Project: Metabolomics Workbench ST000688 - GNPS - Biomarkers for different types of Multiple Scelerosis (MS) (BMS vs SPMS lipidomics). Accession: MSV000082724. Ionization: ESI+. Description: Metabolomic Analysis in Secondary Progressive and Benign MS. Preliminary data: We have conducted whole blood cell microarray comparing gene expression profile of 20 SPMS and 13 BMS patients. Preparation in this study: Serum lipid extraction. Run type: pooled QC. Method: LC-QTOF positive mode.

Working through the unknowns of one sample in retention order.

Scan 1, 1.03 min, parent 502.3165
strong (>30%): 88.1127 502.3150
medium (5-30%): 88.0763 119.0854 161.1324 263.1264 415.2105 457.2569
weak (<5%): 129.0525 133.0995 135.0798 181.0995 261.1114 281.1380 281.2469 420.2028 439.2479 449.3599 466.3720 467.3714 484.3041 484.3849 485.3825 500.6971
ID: Losses from the precursor: C2H7N to 457.2569. Tentative formulas, best first: C29H44NO6+ 0.78; C22H49NO9P+ 0.20. The first would be C29H43NO6 as [M+H]+. Assuming C29H44NO6+: assigned ions: 457.2569 C27H37O6+, 439.2479 C27H35O5+, 415.2105 C24H31O6+, 263.1264 C15H19O4+, 261.1114 C15H17O4+, 161.1324 C12H17+, 135.0798 C9H11O+, 119.0854 C9H11+, 88.1127 C5H14N+, 88.0763 C4H10NO+.

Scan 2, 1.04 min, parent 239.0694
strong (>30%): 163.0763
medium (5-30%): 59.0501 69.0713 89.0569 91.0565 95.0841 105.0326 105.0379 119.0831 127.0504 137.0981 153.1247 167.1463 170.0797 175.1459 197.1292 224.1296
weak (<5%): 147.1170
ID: Best ion formula, uncertain: C15H11O3+. The call may need more than this one scan.

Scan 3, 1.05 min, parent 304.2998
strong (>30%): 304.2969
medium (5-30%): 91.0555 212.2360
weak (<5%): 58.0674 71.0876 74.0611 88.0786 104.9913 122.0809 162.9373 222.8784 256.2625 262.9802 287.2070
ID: Ion formula C21H38N+; adduct and structure open. This scan alone may not settle the call.

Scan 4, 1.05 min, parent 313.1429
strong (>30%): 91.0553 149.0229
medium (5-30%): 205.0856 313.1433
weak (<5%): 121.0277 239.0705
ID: Likely Benzyl butyl phthalate, CCCCOC(=O)c1ccccc1C(=O)OCc1ccccc1 or a close isomer (C19H20O4, [M+H]+).
Chance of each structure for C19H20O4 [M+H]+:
  Benzyl butyl phthalate, CCCCOC(=O)c1ccccc1C(=O)OCc1ccccc1: 45%
  something else: 55%
Annotated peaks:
  91.0553: C7H7+
  149.0229: C8H5O3+
  205.0856: C12H13O3+
  313.1433: precursor

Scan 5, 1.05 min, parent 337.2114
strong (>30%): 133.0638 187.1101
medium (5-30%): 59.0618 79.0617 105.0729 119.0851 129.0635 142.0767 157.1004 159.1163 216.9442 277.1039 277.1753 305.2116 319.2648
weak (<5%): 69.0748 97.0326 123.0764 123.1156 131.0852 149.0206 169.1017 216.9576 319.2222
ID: By mass alone: 159.1163 C12H15+, 157.1004 C12H13+, 119.0851 C9H11+. Tentative formulas, best first: C18H29N2O4+ 0.24.

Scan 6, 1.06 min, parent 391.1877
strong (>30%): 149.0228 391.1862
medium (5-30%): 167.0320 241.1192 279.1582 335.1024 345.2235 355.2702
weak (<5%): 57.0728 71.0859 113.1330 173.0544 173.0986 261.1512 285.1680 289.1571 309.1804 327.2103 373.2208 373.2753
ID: By mass alone: 113.1330 C8H17+, 71.0859 C5H11+. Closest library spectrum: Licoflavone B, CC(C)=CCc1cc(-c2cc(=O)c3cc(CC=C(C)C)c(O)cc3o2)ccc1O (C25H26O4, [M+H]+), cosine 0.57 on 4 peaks; too weak to name it.

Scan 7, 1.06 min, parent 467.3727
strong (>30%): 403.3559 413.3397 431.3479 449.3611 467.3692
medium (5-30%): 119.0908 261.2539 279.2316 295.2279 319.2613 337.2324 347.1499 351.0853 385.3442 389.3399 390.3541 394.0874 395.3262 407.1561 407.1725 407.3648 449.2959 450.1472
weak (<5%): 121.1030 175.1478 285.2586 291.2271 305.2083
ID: Ion formula C28H51O5+; adduct and structure open. This scan alone may not settle the call.
Annotated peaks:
  175.1478: C13H19+
  279.2316: C18H31O2+
  295.2279: C18H31O3+
  319.2613: C21H35O2+
  385.3442: C27H45O+ loss of CH6O4
  389.3399: C26H45O2+ loss of C2H6O3
  403.3559: C27H47O2+ loss of CH2O2 + H2O
  413.3397: C28H45O2+ loss of 3 H2O
  431.3479: C28H47O3+ loss of 2 H2O
  449.3611: C28H49O4+ loss of H2O
  467.3692: precursor

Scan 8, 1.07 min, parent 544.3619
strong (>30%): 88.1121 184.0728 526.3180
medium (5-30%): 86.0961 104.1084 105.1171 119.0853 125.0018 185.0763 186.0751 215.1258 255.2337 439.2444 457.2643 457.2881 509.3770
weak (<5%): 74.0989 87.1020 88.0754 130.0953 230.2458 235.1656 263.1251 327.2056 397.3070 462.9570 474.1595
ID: By mass alone: 119.0853 C9H11+, 88.1121 C5H14N+, 86.0961 C5H12N+.

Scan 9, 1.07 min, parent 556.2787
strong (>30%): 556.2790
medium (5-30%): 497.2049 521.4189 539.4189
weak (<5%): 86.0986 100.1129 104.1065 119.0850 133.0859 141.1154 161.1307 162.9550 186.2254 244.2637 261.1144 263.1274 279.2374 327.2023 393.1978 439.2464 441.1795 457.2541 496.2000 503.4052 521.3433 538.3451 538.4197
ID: Losses from the precursor: C3H9N to 497.2049. By mass alone: 119.0850 C9H11+, 104.1065 C5H14NO+, 100.1129 C6H14N+.

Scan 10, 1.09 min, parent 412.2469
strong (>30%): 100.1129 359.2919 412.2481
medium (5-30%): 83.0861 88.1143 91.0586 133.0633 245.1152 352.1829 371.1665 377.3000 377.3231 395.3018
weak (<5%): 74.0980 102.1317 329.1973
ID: By mass alone: 100.1129 C6H14N+, 83.0861 C6H11+.

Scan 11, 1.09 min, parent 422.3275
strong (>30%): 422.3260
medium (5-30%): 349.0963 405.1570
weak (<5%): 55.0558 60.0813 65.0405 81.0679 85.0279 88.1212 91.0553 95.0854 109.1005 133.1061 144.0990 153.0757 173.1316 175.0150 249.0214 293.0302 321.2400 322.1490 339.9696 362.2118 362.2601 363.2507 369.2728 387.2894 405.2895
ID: Losses from the precursor: H2O + NH3 to 387.2894. By mass alone: 109.1005 C8H13+, 95.0854 C7H11+, 91.0553 C7H7+, 85.0279 C4H5O2+, 60.0813 C3H10N+.

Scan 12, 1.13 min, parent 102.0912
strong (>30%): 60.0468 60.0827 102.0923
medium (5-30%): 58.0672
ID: Best ion formula, uncertain: C5H12NO+.

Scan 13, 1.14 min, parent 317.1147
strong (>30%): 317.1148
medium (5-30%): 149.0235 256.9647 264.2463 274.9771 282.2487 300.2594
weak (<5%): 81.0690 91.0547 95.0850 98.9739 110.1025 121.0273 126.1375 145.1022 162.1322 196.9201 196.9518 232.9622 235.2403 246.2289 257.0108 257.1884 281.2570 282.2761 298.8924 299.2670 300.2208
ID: By mass alone: 95.0850 C7H11+, 91.0547 C7H7+.

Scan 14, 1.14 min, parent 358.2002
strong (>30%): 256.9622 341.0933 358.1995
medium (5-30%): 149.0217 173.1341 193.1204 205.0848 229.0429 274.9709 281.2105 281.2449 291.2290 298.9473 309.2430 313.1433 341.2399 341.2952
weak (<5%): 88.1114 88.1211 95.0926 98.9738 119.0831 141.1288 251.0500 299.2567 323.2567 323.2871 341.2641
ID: Best ion formula, uncertain: C21H28NO4+. The call may need more than this one scan. Much of the strong signal is not assigned to this ion.

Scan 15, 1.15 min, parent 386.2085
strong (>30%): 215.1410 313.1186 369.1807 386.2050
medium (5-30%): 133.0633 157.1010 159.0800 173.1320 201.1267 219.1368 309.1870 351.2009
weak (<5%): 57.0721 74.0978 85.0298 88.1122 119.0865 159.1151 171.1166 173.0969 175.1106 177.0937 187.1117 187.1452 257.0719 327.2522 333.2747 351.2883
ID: Losses from the precursor: NH3 to 369.1807. Tentative formulas, best first: C19H33NO5P+ 0.74; C24H29NNaO2+ 0.08. Assuming C19H33NO5P+: fragments: 369.1807 C19H30O5P+, 313.1186 C15H22O5P+, 219.1368 C14H19O2+, 215.1410 C15H19O+, 201.1267 C14H17O+, 173.1320 C13H17+, 173.0969 C12H13O+, 159.0800 C11H11O+, 157.1010 C12H13+, 133.0633 C9H9O+.

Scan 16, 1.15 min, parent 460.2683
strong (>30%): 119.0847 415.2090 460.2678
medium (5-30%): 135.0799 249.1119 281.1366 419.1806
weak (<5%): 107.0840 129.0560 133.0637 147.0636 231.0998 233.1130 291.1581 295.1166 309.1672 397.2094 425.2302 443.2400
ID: Best ion formula, uncertain: C26H38NO6+.
Annotated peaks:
  119.0847: C9H11+
  133.0637: C9H9O+
  135.0799: C9H11O+
  249.1119: C14H17O4+
  281.1366: C15H21O5+
  291.1581: C17H23O4+
  295.1166: C15H19O6+
  309.1672: C17H25O5+
  415.2090: C24H31O6+ loss of C2H7N
  425.2302: C26H33O5+ loss of H2O + NH3
  460.2678: precursor

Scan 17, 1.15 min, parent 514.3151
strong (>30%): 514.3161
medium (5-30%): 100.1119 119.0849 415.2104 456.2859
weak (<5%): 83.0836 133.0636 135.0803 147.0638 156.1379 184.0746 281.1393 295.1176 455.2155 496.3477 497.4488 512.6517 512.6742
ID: By mass alone: 119.0849 C9H11+, 100.1119 C6H14N+. Tentative formulas, best first: C30H44NO6+ 0.31.

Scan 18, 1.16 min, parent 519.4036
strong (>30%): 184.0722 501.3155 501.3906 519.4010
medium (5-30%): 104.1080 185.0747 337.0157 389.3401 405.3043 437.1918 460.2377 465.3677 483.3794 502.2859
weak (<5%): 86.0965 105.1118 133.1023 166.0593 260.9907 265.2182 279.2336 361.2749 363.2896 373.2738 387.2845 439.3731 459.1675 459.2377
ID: Losses from the precursor: H2O to 501.3906. By mass alone: 104.1080 C5H14NO+.

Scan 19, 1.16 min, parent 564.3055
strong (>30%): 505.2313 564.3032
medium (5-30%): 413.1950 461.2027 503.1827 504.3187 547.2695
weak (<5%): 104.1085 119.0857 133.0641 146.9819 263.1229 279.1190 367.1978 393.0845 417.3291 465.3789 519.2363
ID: A weak lead: LPC 20:5, C28H48NO7P, [M+Na]+. This scan alone may not settle the call.
Annotated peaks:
  133.0641: C9H9O+
  146.9819: C2H5NaO4P+
  461.2027: C23H35NaO6P+
  505.2313: C25H39NaO7P+ loss of C3H9N
  564.3032: precursor
